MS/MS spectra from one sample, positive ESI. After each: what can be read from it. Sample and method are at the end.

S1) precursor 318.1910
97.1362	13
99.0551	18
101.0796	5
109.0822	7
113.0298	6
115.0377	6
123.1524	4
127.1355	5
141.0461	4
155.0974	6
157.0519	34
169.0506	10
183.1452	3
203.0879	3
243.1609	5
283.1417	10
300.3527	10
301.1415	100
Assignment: The ion is C15H28NO6+. This scan alone may not settle the call. Some main peaks are unassigned, so the spectrum may be mixed. Observed at 6.6 min.

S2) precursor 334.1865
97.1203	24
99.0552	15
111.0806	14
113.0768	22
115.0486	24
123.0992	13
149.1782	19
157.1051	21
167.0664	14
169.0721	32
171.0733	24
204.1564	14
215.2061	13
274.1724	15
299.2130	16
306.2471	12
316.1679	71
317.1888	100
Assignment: Low-mass fragments fit 169.0721 C6H9N4O2+, 111.0806 C7H11O+, 99.0552 C4H7N2O+. Observed at 6.7 min.

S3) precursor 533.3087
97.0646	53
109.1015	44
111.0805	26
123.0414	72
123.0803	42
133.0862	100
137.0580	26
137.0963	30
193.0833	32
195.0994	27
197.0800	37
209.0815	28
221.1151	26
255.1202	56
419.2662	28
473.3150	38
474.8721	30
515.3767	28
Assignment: Low-mass fragments fit 137.0963 C9H13O+, 133.0862 C6H13O3+, 123.0803 C8H11O+, 111.0805 C7H11O+, 109.1015 C8H13+, 97.0646 C6H9O+. Commonly read as 133.0862 (polyethylene glycol unit), though other structures fit. Observed at 6.6 min.

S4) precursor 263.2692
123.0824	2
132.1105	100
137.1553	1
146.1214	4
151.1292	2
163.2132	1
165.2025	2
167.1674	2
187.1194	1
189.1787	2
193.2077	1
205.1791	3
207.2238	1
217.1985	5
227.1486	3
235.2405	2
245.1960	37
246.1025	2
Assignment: Tentative composition C14H35N2O2+. This scan alone may not settle the call. Some main peaks are unassigned, so the spectrum may be mixed. Observed at 6.7 min.

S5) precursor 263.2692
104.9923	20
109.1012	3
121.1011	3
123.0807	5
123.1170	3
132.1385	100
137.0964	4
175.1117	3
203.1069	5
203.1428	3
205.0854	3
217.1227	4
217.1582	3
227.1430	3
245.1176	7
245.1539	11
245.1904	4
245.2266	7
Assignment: Tentative composition C14H35N2O2+. Observed at 6.7 min.
Peak assignments: 132.1385: C7H18NO+ (C7H17NO lost)

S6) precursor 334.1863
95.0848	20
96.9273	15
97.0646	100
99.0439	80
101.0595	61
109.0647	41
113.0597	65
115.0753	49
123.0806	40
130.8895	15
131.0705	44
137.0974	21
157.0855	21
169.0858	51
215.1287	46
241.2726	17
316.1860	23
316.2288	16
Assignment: C15H28NO7+; most likely C15H24O7 as [M+NH4]+. No structure assigned. This scan alone may not settle the call. Observed at 6.5 min.
Peak assignments: 95.0848: C7H11+; 97.0646: C6H9O+; 99.0439: C5H7O2+; 101.0595: C5H9O2+; 109.0647: C7H9O+; 113.0597: C6H9O2+; 115.0753: C6H11O2+; 123.0806: C8H11O+; 131.0705: C6H11O3+; 157.0855: C8H13O3+ (C7H15NO4 lost); 169.0858: C9H13O3+ (C6H15NO4 lost); 215.1287: C11H19O4+ (C4H9NO3 lost)

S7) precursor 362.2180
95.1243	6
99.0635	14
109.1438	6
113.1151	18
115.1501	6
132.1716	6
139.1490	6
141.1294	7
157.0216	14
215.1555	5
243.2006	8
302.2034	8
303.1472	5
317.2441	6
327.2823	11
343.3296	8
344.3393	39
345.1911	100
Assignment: C17H32NO7+; most likely C17H28O7 as [M+NH4]+. No structure assigned. This scan alone may not settle the call. Observed at 6.5 min.
Peak assignments: 139.1490: C10H19+; 345.1911: C17H29O7+ (NH3 lost)

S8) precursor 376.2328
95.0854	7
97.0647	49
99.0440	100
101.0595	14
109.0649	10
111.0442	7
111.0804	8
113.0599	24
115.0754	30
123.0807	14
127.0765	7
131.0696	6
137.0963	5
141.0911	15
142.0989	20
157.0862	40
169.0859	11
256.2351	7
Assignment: Tentative formulas, best first: C18H34NO7+ (score 0.70, explains 85%). Under C18H34NO7+: assigned ions: 169.0859 C9H13O3+, 157.0862 C8H13O3+, 141.0911 C8H13O2+, 137.0963 C9H13O+, 131.0696 C6H11O3+, 127.0765 C7H11O2+, 123.0807 C8H11O+, 115.0754 C6H11O2+, 113.0599 C6H9O2+, 111.0804 C7H11O+, 111.0442 C6H7O2+, 109.0649 C7H9O+, 101.0595 C5H9O2+, 99.0440 C5H7O2+, 97.0647 C6H9O+, 95.0854 C7H11+. Observed at 6.5 min.

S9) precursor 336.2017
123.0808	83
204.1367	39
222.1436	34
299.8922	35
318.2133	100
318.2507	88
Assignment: The ion is C15H30NO7+. Another ion of the same compound would help confirm this. Observed at 6.6 min.

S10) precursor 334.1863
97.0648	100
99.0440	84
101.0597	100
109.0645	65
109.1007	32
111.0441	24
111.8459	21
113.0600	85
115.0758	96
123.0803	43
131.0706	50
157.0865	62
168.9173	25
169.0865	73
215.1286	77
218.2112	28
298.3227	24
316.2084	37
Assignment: The ion is C15H28NO7+. This scan alone may not settle the call. Observed at 6.8 min.
Peak assignments: 97.0648: C6H9O+; 99.0440: C5H7O2+; 101.0597: C5H9O2+; 109.0645: C7H9O+; 109.1007: C8H13+; 111.0441: C6H7O2+; 113.0600: C6H9O2+; 115.0758: C6H11O2+; 123.0803: C8H11O+; 131.0706: C6H11O3+; 157.0865: C8H13O3+ (C7H15NO4 lost); 169.0865: C9H13O3+ (C6H15NO4 lost); 215.1286: C11H19O4+ (C4H9NO3 lost); 218.2112: C12H28NO2+ (C3O5 lost)

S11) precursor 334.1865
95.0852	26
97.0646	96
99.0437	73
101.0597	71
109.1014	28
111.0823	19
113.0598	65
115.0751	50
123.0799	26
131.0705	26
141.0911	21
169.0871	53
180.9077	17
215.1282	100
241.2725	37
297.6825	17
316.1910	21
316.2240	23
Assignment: Tentative composition C15H28NO7+. This spectrum alone may not be enough to confirm it. Observed at 6.7 min.
Peak assignments: 95.0852: C7H11+; 97.0646: C6H9O+; 99.0437: C5H7O2+; 101.0597: C5H9O2+; 109.1014: C8H13+; 113.0598: C6H9O2+; 115.0751: C6H11O2+; 123.0799: C8H11O+; 131.0705: C6H11O3+; 141.0911: C8H13O2+ (C7H15NO5 lost); 169.0871: C9H13O3+ (C6H15NO4 lost); 215.1282: C11H19O4+ (C4H9NO3 lost)

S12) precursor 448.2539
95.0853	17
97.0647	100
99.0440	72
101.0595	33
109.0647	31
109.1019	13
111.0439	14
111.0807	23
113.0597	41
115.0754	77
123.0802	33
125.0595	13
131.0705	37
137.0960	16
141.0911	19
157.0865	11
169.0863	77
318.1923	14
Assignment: Tentative composition C21H38NO9+. Observed at 6.8 min.
Peak assignments: 95.0853: C7H11+; 97.0647: C6H9O+; 99.0440: C5H7O2+; 101.0595: C5H9O2+; 109.0647: C7H9O+; 109.1019: C8H13+; 111.0439: C6H7O2+; 111.0807: C7H11O+; 113.0597: C6H9O2+; 115.0754: C6H11O2+; 123.0802: C8H11O+; 125.0595: C7H9O2+; 131.0705: C6H11O3+; 137.0960: C9H13O+; 141.0911: C8H13O2+; 157.0865: C8H13O3+; 169.0863: C9H13O3+; 318.1923: C15H28NO6+ (C6H10O3 lost)

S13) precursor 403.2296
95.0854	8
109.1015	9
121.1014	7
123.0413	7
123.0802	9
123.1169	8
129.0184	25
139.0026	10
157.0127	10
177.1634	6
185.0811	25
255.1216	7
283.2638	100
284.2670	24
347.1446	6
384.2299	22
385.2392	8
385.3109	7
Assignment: Low-mass fragments fit 129.0184 C5H5O4+, 123.1169 C9H15+, 123.0802 C8H11O+, 121.1014 C9H13+, 109.1015 C8H13+, 95.0854 C7H11+. Observed at 6.7 min.

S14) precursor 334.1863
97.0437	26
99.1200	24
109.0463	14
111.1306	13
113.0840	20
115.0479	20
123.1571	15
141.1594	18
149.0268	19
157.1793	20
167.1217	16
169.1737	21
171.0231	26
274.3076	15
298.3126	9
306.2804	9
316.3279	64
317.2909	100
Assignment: The ion is C15H28NO7+. This scan alone may not settle the call. Observed at 6.5 min.

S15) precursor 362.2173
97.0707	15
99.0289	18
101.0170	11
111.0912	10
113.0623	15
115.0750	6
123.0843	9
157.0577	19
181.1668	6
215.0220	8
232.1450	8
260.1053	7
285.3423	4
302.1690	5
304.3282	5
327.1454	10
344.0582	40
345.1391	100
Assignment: The ion is C17H32NO7+. This scan alone may not settle the call. Observed at 6.7 min.

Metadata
Mass spectrometer: LTQ Velos ETD
Method: LC-MS/MS lipidomics positive mode
Run type: blank
Data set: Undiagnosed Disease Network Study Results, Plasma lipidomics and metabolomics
